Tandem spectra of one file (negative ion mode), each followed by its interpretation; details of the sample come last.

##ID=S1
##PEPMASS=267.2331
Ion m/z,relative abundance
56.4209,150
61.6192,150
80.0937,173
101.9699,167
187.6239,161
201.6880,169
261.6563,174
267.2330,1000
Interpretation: Ion formula C17H31O2-; adduct and structure open. This scan alone may not settle the call. Some main peaks are unassigned, so the spectrum may be mixed. Eluted at 6.6 min. Collision energy 77.

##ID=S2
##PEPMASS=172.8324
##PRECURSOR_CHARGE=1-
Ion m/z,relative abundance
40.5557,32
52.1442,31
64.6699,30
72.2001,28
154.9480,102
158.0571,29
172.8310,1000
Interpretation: Likely inorganic or metal-containing ion. This scan alone may not settle the call. Eluted at 6.6 min. Collision energy 77.

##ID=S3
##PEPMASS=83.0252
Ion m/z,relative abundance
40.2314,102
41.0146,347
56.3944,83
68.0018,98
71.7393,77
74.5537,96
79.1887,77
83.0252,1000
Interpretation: Ion C3H3N2O-, likely [M-H]- of C3H4N2O; structure open. Eluted at 6.7 min. Collision energy 77.
Peak formulas, by exact mass: 68.0018 C2N2O-• | 83.0252 precursor
Chance of each structure for C3H4N2O [M-H]-: 0.39 N-cyanoacetamide, CC(=O)NC#N | 0.61 something else

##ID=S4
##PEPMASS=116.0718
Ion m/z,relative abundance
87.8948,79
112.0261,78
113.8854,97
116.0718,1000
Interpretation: Ion formula C5H10NO2-; adduct and structure open. Eluted at 6.6 min. Collision energy 77.

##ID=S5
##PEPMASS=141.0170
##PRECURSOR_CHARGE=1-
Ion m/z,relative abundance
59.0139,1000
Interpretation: Tentative composition C4H6NaO4-. Another ion of the same compound would help confirm this. Eluted at 6.6 min. Collision energy 77.
Peak formulas, by exact mass: 59.0139 C2H3O2- (loss of C2H3NaO2)

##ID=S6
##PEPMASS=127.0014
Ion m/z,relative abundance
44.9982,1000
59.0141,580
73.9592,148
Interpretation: Reads as salt cluster ion (C3H4O4Na-). Eluted at 6.6 min. Collision energy 77.

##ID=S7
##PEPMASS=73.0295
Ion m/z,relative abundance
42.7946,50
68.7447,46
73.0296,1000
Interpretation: Ion formula C3H5O2-; adduct and structure open. This scan alone may not settle the call. Eluted at 6.6 min. Collision energy 77.

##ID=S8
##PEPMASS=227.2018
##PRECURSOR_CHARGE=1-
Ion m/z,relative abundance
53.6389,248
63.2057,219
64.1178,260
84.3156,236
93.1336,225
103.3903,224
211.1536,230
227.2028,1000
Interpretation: Tentative composition C14H27O2-. This scan alone may not settle the call. Some main peaks are unassigned, so the spectrum may be mixed. Eluted at 6.6 min. Collision energy 77.

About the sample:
Acquired on: Thermo Orbitrap Exploris 240
Sample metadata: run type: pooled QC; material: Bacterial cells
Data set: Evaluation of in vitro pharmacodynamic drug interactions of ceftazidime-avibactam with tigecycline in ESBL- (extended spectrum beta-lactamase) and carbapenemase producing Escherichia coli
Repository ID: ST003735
